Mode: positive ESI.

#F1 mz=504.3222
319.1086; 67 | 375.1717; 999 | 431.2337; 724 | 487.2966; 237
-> Best ion formula, uncertain: C29H47NO4P+. Retention time: 6.0 min.
Candidates for C29H43O4P [M+NH4]+, with the chance of each: CC(C)(C)c1cc2c(c(C(C)(C)C)c1)OP(=O)(O)Oc1c(cc(C(C)(C)C)cc1C(C)(C)C)C2 47% | other 53%
Annotated peaks: 319.1086 C17H20O4P+ | 375.1717 C21H28O4P+ | 431.2337 C25H36O4P+ (loss of C4H11N) | 487.2966 C29H44O4P+ (loss of NH3)

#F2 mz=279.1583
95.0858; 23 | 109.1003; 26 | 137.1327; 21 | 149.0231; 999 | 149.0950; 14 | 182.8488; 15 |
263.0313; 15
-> Tentatively Dibutyl phthalate, CCCCOC(=O)c1ccccc1C(=O)OCCCC or a related isomer (C16H22O4, [M+H]+). Likely class: Benzene and substituted derivatives. Retention time: 6.0 min.
Candidates for C16H22O4 [M+H]+, with the chance of each: Dibutyl phthalate, CCCCOC(=O)c1ccccc1C(=O)OCCCC 52% | Diisobutyl phthalate, CC(C)COC(=O)c1ccccc1C(=O)OCC(C)C 7% | MEHP, CCCCC(CC)COC(=O)c1ccccc1C(=O)O 5% | other 36%
Annotated peaks: 149.0231 C8H5O3+

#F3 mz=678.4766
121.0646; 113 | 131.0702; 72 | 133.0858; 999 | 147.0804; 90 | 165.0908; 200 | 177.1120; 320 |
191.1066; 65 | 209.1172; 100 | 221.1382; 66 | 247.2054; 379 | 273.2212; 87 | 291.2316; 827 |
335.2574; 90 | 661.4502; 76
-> Tentatively CCCCCCCCCc1ccc(OCCOCCOCCOCCOCCOCCOCCOCCOCCOCCO)cc1 or a related isomer (C35H64O11, [M+NH4]+). Likely class: Phenol ethers. Retention time: 6.4 min.
Candidates for C35H64O11 [M+NH4]+, with the chance of each: CCCCCCCCCc1ccc(OCCOCCOCCOCCOCCOCCOCCOCCOCCOCCO)cc1 34% | CC(C)CC(C)CC(C)c1ccc(OCCOCCOCCOCCOCCOCCOCCOCCOCCOCCO)cc1 6% | CCC(C)CCC(CC)c1ccc(OCCOCCOCCOCCOCCOCCOCCOCCOCCOCCO)cc1 6% | CCCCCCC(C)(C)c1ccc(OCCOCCOCCOCCOCCOCCOCCOCCOCCOCCO)cc1 4% | CC(C)CCCCCCc1ccc(OCCOCCOCCOCCOCCOCCOCCOCCOCCOCCO)cc1 3% | other 47%
Annotated peaks: 121.0646 C8H9O+ | 131.0702 C6H11O3+ | 133.0858 C6H13O3+ | 147.0804 C10H11O+ | 165.0908 C10H13O2+ | 177.1120 C8H17O4+ | 191.1066 C12H15O2+ | 209.1172 C12H17O3+ | 221.1382 C10H21O5+ | 247.2054 C17H27O+ | 273.2212 C19H29O+ | 291.2316 C19H31O2+ | 335.2574 C21H35O3+ | 661.4502 C35H65O11+ (loss of NH3)

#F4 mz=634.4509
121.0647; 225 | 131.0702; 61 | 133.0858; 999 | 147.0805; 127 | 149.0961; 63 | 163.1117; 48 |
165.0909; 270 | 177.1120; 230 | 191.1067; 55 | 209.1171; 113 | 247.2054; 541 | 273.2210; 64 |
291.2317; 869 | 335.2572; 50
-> [M+NH4]+ of C33H60O10; best candidate, uncertain: Nonoxynol-9, CCCCCCCCCc1ccc(OCCOCCOCCOCCOCCOCCOCCOCCOCCO)cc1. Likely class: Phenol ethers. Retention time: 6.5 min.
Candidates for C33H60O10 [M+NH4]+, with the chance of each: Nonoxynol-9, CCCCCCCCCc1ccc(OCCOCCOCCOCCOCCOCCOCCOCCOCCO)cc1 52% | CCC(C)CCC(CC)c1ccc(OCCOCCOCCOCCOCCOCCOCCOCCOCCO)cc1 7% | CCC(C)CC(C)(CC)c1ccc(OCCOCCOCCOCCOCCOCCOCCOCCOCCO)cc1 6% | CCCCCCC(C)(C)c1ccc(OCCOCCOCCOCCOCCOCCOCCOCCOCCO)cc1 5% | other 30%
Annotated peaks: 121.0647 C8H9O+ | 131.0702 C6H11O3+ | 133.0858 C6H13O3+ | 147.0805 C10H11O+ | 149.0961 C10H13O+ | 163.1117 C11H15O+ | 165.0909 C10H13O2+ | 177.1120 C8H17O4+ | 191.1067 C12H15O2+ | 209.1171 C12H17O3+ | 247.2054 C17H27O+ | 273.2210 C19H29O+ | 291.2317 C19H31O2+ | 335.2572 C21H35O3+

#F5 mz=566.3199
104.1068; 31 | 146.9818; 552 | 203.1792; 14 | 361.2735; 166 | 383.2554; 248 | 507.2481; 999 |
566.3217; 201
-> Likely the lipid LPC 20:4 (C28H50NO7P, [M+Na]+). Retention time: 6.5 min.
Annotated peaks: 146.9818 C2H5NaO4P+ | 361.2735 C23H37O3+ | 507.2481 C25H41NaO7P+ (loss of C3H9N) | 566.3217 precursor

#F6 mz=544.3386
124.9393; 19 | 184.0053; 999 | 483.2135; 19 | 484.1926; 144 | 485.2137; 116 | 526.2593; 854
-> Best ion formula, uncertain: C28H51NO7P+. This scan alone may not settle the call. Much of the strong signal is not assigned to this ion. Retention time: 6.6 min.

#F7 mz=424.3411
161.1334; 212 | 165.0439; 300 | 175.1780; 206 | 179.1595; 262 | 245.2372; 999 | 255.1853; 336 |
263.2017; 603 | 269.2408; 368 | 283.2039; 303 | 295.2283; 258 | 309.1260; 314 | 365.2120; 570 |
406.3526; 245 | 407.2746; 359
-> Best ion formula, uncertain: C25H46NO4+. This scan alone may not settle the call. Retention time: 6.6 min.

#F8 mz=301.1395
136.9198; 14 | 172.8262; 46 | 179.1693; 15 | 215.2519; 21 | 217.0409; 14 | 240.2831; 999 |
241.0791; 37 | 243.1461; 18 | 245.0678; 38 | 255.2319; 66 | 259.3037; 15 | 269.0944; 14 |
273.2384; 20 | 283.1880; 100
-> Best ion formula, uncertain: C16H22NaO4+. This scan alone may not settle the call. Retention time: 6.7 min.

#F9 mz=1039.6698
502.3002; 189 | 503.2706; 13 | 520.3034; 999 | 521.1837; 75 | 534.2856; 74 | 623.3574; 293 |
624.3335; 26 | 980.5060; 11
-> Best ion formula, uncertain: C52H101N2O14P2+. This scan alone may not settle the call. Much of the strong signal is not assigned to this ion. Retention time: 6.8 min.

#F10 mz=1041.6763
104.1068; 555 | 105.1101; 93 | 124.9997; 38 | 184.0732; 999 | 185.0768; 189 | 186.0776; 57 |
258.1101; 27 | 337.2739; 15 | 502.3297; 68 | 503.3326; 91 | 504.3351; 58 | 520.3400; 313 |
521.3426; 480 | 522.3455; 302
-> Best ion formula, uncertain: C52H101N2O14P2+. What was isolated is the M+2 isotope of that ion. Retention time: 6.9 min.

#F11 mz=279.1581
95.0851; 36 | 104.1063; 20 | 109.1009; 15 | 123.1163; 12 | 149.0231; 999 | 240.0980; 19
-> Tentatively Dibutyl phthalate, CCCCOC(=O)c1ccccc1C(=O)OCCCC or a related isomer (C16H22O4, [M+H]+). Likely class: Benzene and substituted derivatives. Retention time: 6.9 min.
Candidates for C16H22O4 [M+H]+, with the chance of each: Dibutyl phthalate, CCCCOC(=O)c1ccccc1C(=O)OCCCC 52% | Diisobutyl phthalate, CC(C)COC(=O)c1ccccc1C(=O)OCC(C)C 7% | MEHP, CCCCC(CC)COC(=O)c1ccccc1C(=O)O 5% | other 36%
Annotated peaks: 149.0231 C8H5O3+

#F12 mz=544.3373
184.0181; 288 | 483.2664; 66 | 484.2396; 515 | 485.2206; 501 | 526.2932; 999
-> Best ion formula, uncertain: C28H51NO7P+. This scan alone may not settle the call. Much of the strong signal is not assigned to this ion. Retention time: 7.0 min.

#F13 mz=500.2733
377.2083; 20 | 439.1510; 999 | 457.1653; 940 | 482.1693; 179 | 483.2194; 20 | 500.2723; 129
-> Ion formula C23H44NNaO7P+; adduct and structure open. This scan alone may not settle the call. Much of the strong signal is not assigned to this ion. Retention time: 7.0 min.

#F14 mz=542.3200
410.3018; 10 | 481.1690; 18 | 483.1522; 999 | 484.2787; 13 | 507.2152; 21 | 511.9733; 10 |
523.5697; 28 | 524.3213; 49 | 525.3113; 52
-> Ion formula C26H50NNaO7P+; adduct and structure open. This scan alone may not settle the call. Much of the strong signal is not assigned to this ion. Retention time: 7.2 min.

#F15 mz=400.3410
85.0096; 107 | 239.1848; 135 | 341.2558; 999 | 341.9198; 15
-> Ion formula C23H46NO4+; adduct and structure open. Retention time: 7.2 min.

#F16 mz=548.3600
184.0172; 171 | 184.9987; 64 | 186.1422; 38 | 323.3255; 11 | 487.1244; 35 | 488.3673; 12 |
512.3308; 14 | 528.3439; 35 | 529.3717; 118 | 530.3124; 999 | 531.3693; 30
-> Best ion formula, uncertain: C28H53NO7P+. What was isolated is the M+2 isotope of that ion. Retention time: 7.3 min.

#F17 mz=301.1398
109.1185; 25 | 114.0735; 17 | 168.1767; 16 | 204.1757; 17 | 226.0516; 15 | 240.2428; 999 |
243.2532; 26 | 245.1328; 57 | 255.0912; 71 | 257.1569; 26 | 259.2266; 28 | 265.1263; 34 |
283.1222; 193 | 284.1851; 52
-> Ion formula C16H22NaO4+; adduct and structure open. Another ion of the same compound would help confirm this. Retention time: 7.4 min.

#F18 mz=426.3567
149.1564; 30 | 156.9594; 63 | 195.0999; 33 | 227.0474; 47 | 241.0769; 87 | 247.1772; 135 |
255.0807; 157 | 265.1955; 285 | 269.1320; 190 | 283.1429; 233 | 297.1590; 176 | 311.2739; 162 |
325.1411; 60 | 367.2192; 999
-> Best ion formula, uncertain: C25H48NO4+. This scan alone may not settle the call. Much of the strong signal is not assigned to this ion. Retention time: 7.5 min.

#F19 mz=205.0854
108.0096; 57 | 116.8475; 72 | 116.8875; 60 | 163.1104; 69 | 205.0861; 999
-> Best ion formula, uncertain: C12H13O3+. This scan alone may not settle the call. Retention time: 7.5 min.

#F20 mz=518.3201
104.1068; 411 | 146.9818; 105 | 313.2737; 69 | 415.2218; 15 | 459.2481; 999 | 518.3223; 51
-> Likely the lipid LPC 16:0 (C24H50NO7P, [M+Na]+). Retention time: 7.5 min.
Annotated peaks: 104.1068 C5H14NO+ | 146.9818 C2H5NaO4P+ | 313.2737 C19H37O3+ | 459.2481 C21H41NaO7P+ (loss of C3H9N) | 518.3223 precursor

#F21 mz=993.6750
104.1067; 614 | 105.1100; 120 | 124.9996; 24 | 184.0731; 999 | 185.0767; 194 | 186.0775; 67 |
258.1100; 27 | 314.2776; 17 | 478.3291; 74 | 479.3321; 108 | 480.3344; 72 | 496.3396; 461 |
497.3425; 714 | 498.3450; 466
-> Best ion formula, uncertain: C48H101N2O14P2+. What was isolated is the M+2 isotope of that ion. Retention time: 7.5 min.

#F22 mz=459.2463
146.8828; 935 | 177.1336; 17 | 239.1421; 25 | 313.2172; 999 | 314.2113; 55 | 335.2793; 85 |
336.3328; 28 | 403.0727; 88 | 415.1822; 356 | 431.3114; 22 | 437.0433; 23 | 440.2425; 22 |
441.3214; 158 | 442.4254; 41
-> Best ion formula, uncertain: C21H41NaO7P+. This scan alone may not settle the call. Retention time: 7.6 min.

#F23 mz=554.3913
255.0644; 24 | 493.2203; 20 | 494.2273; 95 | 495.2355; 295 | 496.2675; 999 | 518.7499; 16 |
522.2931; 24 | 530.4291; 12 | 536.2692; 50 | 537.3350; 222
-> Best ion formula, uncertain: C26H57N3O7P+. This scan alone may not settle the call. Much of the strong signal is not assigned to this ion. Retention time: 7.7 min.

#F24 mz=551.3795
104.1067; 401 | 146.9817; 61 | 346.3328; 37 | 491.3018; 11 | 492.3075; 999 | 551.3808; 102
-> Losses from the precursor: C3H9N to 492.3075. By mass alone: 104.1067 C5H14NO+. Commonly read as 104.1067 (choline), though other structures fit. Retention time: 7.7 min.

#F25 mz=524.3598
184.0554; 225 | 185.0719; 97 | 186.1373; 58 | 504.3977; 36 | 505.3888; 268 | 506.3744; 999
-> Best ion formula, uncertain: C26H53NO7P+. What was isolated is the M+2 isotope of that ion. Retention time: 7.8 min.

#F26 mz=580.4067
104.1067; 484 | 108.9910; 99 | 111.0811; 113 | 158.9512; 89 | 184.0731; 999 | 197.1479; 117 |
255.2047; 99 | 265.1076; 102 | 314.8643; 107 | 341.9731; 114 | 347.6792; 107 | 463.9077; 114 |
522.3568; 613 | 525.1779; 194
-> Best ion formula, uncertain: C28H59N3O7P+. This scan alone may not settle the call. Retention time: 7.8 min.
Annotated peaks: 104.1067 C5H14NO+ | 111.0811 C7H11O+ | 184.0731 C5H15NO4P+

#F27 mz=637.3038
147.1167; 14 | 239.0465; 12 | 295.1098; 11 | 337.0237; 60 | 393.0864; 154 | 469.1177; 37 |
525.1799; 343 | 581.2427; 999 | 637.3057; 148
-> Best ion formula, uncertain: C33H51O8P2+. Another ion of the same compound would help confirm this. Retention time: 7.8 min.
Annotated peaks: 337.0237 C11H15O8P2+ | 393.0864 C15H23O8P2+ | 525.1799 C25H35O8P2+ | 581.2427 C29H43O8P2+ (loss of C4H8) | 637.3057 precursor

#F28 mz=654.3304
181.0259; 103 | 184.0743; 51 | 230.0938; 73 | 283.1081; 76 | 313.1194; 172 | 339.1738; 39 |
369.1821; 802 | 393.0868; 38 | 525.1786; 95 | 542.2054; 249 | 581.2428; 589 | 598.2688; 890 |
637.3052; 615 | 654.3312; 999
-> Best ion formula, uncertain: C33H54NO8P2+. This scan alone may not settle the call. Retention time: 7.8 min.
Annotated peaks: 181.0259 C5H10O5P+ | 230.0938 C10H17NO3P+ | 283.1081 C14H20O4P+ | 313.1194 C15H22O5P+ | 339.1738 C25H23O+ | 369.1821 C19H30O5P+ | 393.0868 C15H23O8P2+ | 525.1786 C25H35O8P2+ | 542.2054 C25H38NO8P2+ | 581.2428 C29H43O8P2+ (loss of C4H11N) | 598.2688 C29H46NO8P2+ (loss of C4H8) | 637.3052 C33H51O8P2+ (loss of NH3) | 654.3312 precursor

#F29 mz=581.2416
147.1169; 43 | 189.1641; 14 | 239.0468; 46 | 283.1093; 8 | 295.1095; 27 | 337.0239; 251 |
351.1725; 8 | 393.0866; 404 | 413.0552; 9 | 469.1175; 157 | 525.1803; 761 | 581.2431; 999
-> Losses from the precursor: C4H8 to 525.1803. By mass alone: 147.1169 C11H15+. Candidate ion formulas, none certain: C29H43O8P2+ (score 0.12, explains 100%). Retention time: 7.9 min.

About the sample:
Species: Homo sapiens
Mass spectrometer: LTQ Velos ETD
Material: blood plasma
Clinical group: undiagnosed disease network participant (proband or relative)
Method: LC-MS/MS lipidomics positive mode
Title: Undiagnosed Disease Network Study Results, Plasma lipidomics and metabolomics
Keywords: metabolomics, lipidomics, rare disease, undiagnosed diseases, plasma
